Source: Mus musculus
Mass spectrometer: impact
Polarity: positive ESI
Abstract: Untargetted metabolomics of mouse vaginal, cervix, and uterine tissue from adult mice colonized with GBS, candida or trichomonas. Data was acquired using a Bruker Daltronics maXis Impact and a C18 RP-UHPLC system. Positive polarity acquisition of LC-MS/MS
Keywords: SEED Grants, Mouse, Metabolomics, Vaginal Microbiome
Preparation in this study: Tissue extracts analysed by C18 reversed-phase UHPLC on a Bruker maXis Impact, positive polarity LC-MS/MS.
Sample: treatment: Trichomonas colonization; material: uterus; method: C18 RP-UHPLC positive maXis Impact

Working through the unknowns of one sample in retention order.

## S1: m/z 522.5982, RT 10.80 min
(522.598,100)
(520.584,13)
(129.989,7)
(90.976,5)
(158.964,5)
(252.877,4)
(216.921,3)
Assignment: Ion formula C36H76N+; adduct and structure open.

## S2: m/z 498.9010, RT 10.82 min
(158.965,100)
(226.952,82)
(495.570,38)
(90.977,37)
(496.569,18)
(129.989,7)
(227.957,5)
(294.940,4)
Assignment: Probably not a sample metabolite as such: salt cluster ion, C7H3O10F6Na6+.

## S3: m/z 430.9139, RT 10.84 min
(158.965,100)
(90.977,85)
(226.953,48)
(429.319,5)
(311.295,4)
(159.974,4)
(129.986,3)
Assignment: Reads as inorganic or metal-containing ion.

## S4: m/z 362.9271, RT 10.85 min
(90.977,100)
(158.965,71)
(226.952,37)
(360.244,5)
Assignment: Reads as inorganic or metal-containing ion.

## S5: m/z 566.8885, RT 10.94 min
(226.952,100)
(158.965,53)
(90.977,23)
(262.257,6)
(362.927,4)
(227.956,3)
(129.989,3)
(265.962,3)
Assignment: Reads as inorganic or metal-containing ion.

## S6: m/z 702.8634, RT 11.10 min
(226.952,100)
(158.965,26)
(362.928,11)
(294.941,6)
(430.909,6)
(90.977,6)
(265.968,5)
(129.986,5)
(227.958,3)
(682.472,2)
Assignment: Probably not a sample metabolite as such: salt cluster ion, C7H14O21P2Na9+. This scan alone may not settle the call.

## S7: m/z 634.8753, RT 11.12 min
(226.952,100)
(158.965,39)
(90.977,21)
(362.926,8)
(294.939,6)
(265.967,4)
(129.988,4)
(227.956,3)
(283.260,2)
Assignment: Reads as inorganic or metal-containing ion.

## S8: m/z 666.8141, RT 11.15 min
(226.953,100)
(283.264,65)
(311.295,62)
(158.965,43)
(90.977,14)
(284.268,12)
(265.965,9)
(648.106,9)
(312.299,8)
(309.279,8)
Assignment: Reads as inorganic or metal-containing ion.
